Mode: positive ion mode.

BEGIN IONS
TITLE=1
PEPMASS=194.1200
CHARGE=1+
58.0656 16 C3H8N+
87.0442 2 C4H7O2+
89.0597 19
107.0491 3 C7H7O+ (C4H9NO lost)
133.0860 4
135.0440 52 C8H7O2+ (C3H9N lost)
136.0477 2
166.0860 2
194.1174 100 C11H16NO2+ (precursor)
END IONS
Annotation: C11H16NO2+; most likely C11H15NO2 as [M+H]+. No structure assigned. Observed at 3.7 min.
Structure candidates for C11H15NO2 [M+H]+, most likely first: Butyl 4-aminobenzoate, CCCCOC(=O)c1ccc(N)cc1 (20%) | pentyl pyridine-4-carboxylate, CCCCCOC(=O)c1ccncc1 (4%) | other (76%)

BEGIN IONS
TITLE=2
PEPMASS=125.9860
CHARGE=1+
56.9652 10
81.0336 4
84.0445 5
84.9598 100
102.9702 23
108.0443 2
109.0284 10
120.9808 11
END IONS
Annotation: Likely calcium adduct ion: CaC3H4NO2+. Observed at 3.7 min.

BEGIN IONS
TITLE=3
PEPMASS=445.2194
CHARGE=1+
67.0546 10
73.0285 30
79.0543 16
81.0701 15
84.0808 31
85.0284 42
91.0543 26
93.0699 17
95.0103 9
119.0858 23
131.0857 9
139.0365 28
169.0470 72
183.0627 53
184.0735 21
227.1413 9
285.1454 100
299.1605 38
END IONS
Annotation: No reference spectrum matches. Formula: undetermined. Fragments with one fitting formula: 131.0857 C10H11+, 119.0858 C9H11+, 93.0699 C7H9+, 91.0543 C7H7+, 85.0284 C4H5O2+, 84.0808 C5H10N+, 81.0701 C6H9+, 79.0543 C6H7+, 73.0285 C3H5O2+, 67.0546 C5H7+. Possible markers: 91.0543 (benzyl or tropylium), 84.0808 (lysine or pipecolate immonium). Observed at 4.0 min.

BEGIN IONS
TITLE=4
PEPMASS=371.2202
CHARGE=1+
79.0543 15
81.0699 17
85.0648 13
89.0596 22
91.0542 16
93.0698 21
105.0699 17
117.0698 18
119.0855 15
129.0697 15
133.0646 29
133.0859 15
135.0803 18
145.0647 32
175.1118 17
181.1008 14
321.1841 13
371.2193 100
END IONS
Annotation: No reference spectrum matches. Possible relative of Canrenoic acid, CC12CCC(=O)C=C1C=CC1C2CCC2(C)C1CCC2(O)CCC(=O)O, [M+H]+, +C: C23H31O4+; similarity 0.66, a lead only. Formula: undetermined. Fragments with one fitting formula: 135.0803 C9H11O+, 133.0859 C6H13O3+, 129.0697 C10H9+, 119.0855 C9H11+, 117.0698 C9H9+, 105.0699 C8H9+, 93.0698 C7H9+, 91.0542 C7H7+, 89.0596 C4H9O2+, 85.0648 C5H9O+, 81.0699 C6H9+, 79.0543 C6H7+. Possible markers: 133.0859 (polyethylene glycol unit), 91.0542 (benzyl or tropylium), 89.0596 (polyethylene glycol unit). Observed at 4.5 min.

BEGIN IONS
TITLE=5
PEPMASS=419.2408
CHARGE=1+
79.0543 9 C6H7+
81.0701 9 C6H9+
93.0698 8 C7H9+
105.0699 7 C8H9+
107.0492 13 C7H7O+
109.0647 9 C7H9O+
117.0697 7 C9H9+
131.0491 6 C9H7O+
131.0855 9 C10H11+
133.0647 11 C9H9O+
135.0444 6 C8H7O2+
145.1016 7 C11H13+
147.0803 8 C10H11O+
169.1008 7 C13H13+
187.1118 9 C13H15O+
245.1154 7
387.2149 7 C23H31O5+ (CH4O lost)
419.2415 100 C24H35O6+ (precursor)
END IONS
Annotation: Tentative composition C24H35O6+. Observed at 3.7 min.

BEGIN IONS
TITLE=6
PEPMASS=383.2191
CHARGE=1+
67.0545 17 C5H7+
69.0702 33 C5H9+
79.0543 19 C6H7+
81.0700 21 C6H9+
85.0284 42 C4H5O2+
93.0699 18 C7H9+
95.0855 16 C7H11+
99.0440 16 C5H7O2+
105.0698 22 C8H9+
109.1013 16 C8H13+
117.0696 17 C9H9+
119.0856 18 C9H11+
131.0855 22 C10H11+
133.1011 16 C10H13+
145.1008 15 C11H13+
347.1992 17
365.2085 91 C22H30NaO3+ (H2O lost)
383.2211 100 C22H32NaO4+ (precursor)
END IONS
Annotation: Tentatively Iloprost, CC#CCC(C)C(O)C=CC1C(O)CC2CC(=CCCCC(=O)O)CC21 (C22H32O4, [M+Na]+). Observed at 3.7 min.
Structure candidates for C22H32O4 [M+Na]+, most likely first: Iloprost, CC#CCC(C)C(O)C=CC1C(O)CC2CC(=CCCCC(=O)O)CC21 (54%) | O=C(O)CCC=CC1=CC2CC(O)C(C=CC(O)C3CCCCC3)C2C1 (3%) | other (43%)

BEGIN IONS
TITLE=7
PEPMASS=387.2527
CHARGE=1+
67.0545 42 C5H7+
79.0544 62 C6H7+
81.0700 68 C6H9+
91.0542 100 C7H7+
93.0699 69 C7H9+
95.0855 65 C7H11+
105.0698 75 C8H9+
109.0646 50 C7H9O+
117.0698 51 C9H9+
119.0855 94 C9H11+
129.0698 36 C10H9+
131.0855 47 C10H11+
133.1009 41 C10H13+
137.0597 51 C8H9O2+
143.0856 39 C11H11+
161.1326 47 C12H17+
189.1273 45 C13H17O+
387.2564 47 C24H35O4+ (precursor)
END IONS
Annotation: The ion is C24H35O4+. This scan alone may not settle the call. Observed at 4.4 min.

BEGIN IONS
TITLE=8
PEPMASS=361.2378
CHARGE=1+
67.0545 36 C5H7+
69.0701 46 C5H9+
79.0544 34 C6H7+
81.0700 36 C6H9+
91.0542 33 C7H7+
93.0699 35 C7H9+
95.0855 41 C7H11+
101.0961 35 C6H13O+
105.0699 30 C8H9+
107.0854 28 C8H11+
117.0698 21 C9H9+
119.0855 27 C9H11+
131.0855 24 C10H11+
133.1011 37 C10H13+
175.1481 58 C13H19+
178.0862 100
298.1800 22
316.1903 41
END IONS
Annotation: Tentative composition C22H33O4+. Observed at 4.3 min.

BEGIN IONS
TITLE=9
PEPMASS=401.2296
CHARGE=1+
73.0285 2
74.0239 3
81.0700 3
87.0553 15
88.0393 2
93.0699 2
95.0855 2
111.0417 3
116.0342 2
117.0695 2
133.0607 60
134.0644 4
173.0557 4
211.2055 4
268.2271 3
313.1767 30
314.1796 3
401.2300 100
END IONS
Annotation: The ion is C22H34NaO5+. This scan alone may not settle the call. Observed at 4.0 min.

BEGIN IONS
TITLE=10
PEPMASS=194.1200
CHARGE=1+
58.0655 18 C3H8N+
79.0544 1
87.0441 2
89.0597 17
91.0543 2
95.0493 2 C6H7O+ (C5H9NO lost)
105.0697 1
107.0490 4 C7H7O+ (C4H9NO lost)
107.0857 3 C8H11+ (C3H5NO2 lost)
119.0853 2
133.0860 3
133.1012 2
135.0439 50 C8H7O2+ (C3H9N lost)
136.0475 2
167.0697 3
194.1174 100 C11H16NO2+ (precursor)
END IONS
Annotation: C11H16NO2+; most likely C11H15NO2 as [M+H]+. No structure assigned. Observed at 4.2 min.
Structure candidates for C11H15NO2 [M+H]+, most likely first: Butyl 4-aminobenzoate, CCCCOC(=O)c1ccc(N)cc1 (20%) | pentyl pyridine-4-carboxylate, CCCCCOC(=O)c1ccncc1 (4%) | other (76%)

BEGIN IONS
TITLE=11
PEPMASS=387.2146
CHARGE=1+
67.0546 1 C5H7+
79.0545 2 C6H7+
81.0700 2 C6H9+
91.0543 1 C7H7+
93.0699 2 C7H9+
105.0699 2 C8H9+
107.0492 2 C7H7O+
109.0649 1 C7H9O+
111.0416 2 C4H8NaO2+
117.0695 1 C9H9+
129.0700 1 C10H9+
131.0855 1 C10H11+
143.0858 1 C11H11+
185.0960 1 C13H13O+
299.1611 22 C17H24NaO3+ (C4H8O2 lost)
300.1646 2
369.2046 2 C21H30NaO4+ (H2O lost)
387.2144 100 C21H32NaO5+ (precursor)
END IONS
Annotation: Tentative composition C21H32NaO5+. Observed at 3.8 min.

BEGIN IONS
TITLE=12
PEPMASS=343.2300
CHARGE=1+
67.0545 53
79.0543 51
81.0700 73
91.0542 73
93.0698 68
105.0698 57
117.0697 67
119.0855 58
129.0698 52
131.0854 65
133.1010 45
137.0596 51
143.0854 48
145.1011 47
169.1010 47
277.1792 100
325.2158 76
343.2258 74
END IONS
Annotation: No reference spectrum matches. Formula: undetermined. Fragments with one fitting formula: 143.0854 C11H11+, 133.1010 C10H13+, 131.0854 C10H11+, 129.0698 C10H9+, 119.0855 C9H11+, 117.0697 C9H9+, 105.0698 C8H9+, 93.0698 C7H9+, 91.0542 C7H7+, 81.0700 C6H9+, 79.0543 C6H7+, 67.0545 C5H7+. Possible markers: 91.0542 (benzyl or tropylium). Observed at 4.1 min.

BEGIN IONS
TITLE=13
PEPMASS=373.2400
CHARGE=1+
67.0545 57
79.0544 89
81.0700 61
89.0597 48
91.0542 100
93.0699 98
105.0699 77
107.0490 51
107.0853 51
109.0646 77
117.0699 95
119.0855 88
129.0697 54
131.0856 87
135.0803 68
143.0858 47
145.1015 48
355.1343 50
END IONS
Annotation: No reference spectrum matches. Tentative formulas, best first: C20H37O4S+ 0.47. Fragments with one fitting formula: 145.1015 C11H13+, 143.0858 C11H11+, 135.0803 C9H11O+, 131.0856 C10H11+, 129.0697 C10H9+, 119.0855 C9H11+, 117.0699 C9H9+, 109.0646 C7H9O+, 107.0853 C8H11+, 107.0490 C7H7O+, 105.0699 C8H9+, 93.0699 C7H9+, 91.0542 C7H7+, 89.0597 C4H9O2+, 81.0700 C6H9+, 79.0544 C6H7+, 67.0545 C5H7+. Possible markers: 91.0542 (benzyl or tropylium), 89.0597 (polyethylene glycol unit). Observed at 4.3 min.

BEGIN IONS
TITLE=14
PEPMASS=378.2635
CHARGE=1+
67.0546 33 C5H7+
79.0544 33 C6H7+
81.0699 40 C6H9+
91.0541 37 C7H7+
93.0700 44 C7H9+
95.0855 39 C7H11+
105.0699 30 C8H9+
107.0491 27 C7H7O+
107.0856 28 C8H11+
112.9994 39
117.0698 41 C9H9+
119.0856 32 C9H11+
129.0698 30 C10H9+
131.0852 48 C10H11+
133.1011 32 C10H13+
143.0853 23 C11H11+
145.1012 32 C11H13+
169.0259 100
END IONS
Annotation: The ion is C22H36NO4+. Observed at 4.4 min.

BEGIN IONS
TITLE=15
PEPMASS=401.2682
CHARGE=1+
81.0700 39 C6H9+
91.0542 52 C7H7+
93.0698 44 C7H9+
117.0698 76 C9H9+
119.0855 57 C9H11+
129.0697 61 C10H9+
131.0854 52 C10H11+
143.0855 57 C11H11+
145.1012 47 C11H13+
157.1012 43 C12H13+
169.1011 46 C13H13+
171.1168 45 C13H15+
221.1324 50
225.1637 43 C17H21+
267.2104 49 C20H27+
291.2100 71 C22H27+
309.2204 100 C22H29O+ (C3H8O3 lost)
401.2705 85 C25H37O4+ (precursor)
END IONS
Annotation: A weak lead: MG 22:6;O, C25H38O5, [M+H-H2O]+. Observed at 4.1 min.

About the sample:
Source given for the study: environmental samples
MS platform: Q Exactive
Preparation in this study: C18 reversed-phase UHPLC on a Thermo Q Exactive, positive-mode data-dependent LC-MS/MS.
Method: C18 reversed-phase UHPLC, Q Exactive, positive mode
Project: EMP 500 Metabolomics
